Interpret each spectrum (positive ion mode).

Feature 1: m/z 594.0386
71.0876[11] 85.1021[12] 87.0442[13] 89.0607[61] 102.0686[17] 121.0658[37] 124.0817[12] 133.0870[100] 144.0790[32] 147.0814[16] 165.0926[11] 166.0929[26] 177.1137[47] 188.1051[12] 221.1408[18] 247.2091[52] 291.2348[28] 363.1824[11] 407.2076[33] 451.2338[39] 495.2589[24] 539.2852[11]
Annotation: Fragments with one fitting formula: 89.0607 C4H9O2+, 87.0442 C4H7O2+, 85.1021 C6H13+, 71.0876 C5H11+. Commonly read as 89.0607 (polyethylene glycol unit), though other structures fit. No confident formula. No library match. It comes off at 6.9 min.

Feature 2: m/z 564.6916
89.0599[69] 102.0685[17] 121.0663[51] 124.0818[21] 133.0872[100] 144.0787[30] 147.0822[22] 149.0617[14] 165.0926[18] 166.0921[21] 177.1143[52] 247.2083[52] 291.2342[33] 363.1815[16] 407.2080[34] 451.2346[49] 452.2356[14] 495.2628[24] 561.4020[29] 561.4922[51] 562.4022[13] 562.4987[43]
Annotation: Fragments with one fitting formula: 89.0599 C4H9O2+. Commonly read as 89.0599 (polyethylene glycol unit), though other structures fit. No confident formula. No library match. It comes off at 6.9 min.

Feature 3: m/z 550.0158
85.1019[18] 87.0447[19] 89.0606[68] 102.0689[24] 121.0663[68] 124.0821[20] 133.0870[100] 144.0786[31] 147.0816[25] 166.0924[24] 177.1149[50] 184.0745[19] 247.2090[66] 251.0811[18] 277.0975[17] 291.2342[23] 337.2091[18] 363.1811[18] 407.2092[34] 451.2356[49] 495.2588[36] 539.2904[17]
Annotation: Fragments with one fitting formula: 89.0606 C4H9O2+, 87.0447 C4H7O2+, 85.1019 C6H13+. Commonly read as 89.0606 (polyethylene glycol unit), though other structures fit. No confident formula. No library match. It comes off at 6.9 min.

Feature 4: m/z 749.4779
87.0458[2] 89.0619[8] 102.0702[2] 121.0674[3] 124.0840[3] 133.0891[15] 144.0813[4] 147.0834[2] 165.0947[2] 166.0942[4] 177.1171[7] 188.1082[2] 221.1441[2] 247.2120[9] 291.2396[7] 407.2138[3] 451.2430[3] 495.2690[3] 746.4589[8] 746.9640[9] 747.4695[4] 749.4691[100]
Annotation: Fragments with one fitting formula: 87.0458 C4H7O2+. No confident formula. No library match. It comes off at 6.9 min.

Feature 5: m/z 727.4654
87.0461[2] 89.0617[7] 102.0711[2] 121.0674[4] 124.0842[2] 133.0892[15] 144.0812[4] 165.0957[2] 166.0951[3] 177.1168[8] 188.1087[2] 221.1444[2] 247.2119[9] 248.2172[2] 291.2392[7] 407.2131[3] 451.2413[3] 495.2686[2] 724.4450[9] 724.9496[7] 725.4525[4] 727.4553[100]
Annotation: Fragments with one fitting formula: 89.0617 C4H9O2+, 87.0461 C4H7O2+. Commonly read as 89.0617 (polyethylene glycol unit), though other structures fit. No confident formula. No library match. It comes off at 6.9 min.

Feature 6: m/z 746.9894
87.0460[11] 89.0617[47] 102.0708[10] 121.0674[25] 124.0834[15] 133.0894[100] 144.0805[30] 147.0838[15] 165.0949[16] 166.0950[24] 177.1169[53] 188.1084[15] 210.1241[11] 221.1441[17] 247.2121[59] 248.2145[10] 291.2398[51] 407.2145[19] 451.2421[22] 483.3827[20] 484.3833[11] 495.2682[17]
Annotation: Fragments with one fitting formula: 89.0617 C4H9O2+, 87.0460 C4H7O2+. Commonly read as 89.0617 (polyethylene glycol unit), though other structures fit. No confident formula. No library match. It comes off at 6.9 min.

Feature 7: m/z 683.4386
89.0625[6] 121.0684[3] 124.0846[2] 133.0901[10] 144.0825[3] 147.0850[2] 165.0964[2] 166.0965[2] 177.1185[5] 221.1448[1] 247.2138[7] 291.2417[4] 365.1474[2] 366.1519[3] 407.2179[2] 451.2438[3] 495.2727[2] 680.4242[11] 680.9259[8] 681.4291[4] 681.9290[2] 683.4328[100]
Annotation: Ion formula probably C35H64NaO11+. A better scan would help confirm this. It comes off at 7.0 min.

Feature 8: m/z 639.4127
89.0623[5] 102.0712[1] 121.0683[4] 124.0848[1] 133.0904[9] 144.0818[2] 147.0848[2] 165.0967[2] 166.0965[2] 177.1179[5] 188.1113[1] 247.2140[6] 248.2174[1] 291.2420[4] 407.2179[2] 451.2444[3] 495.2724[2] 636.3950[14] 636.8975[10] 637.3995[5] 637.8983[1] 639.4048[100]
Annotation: Ion formula probably C33H60NaO10+. A better scan would help confirm this. It comes off at 7.0 min.

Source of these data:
Source: Homo sapiens
Instrument: maXis
Preparation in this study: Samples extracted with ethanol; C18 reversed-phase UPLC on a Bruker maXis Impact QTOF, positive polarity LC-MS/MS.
Run details: material: oral cavity swab; clinical group: healthy late preterm infant; method: C18 RP-UPLC maXis Impact positive mode
MassIVE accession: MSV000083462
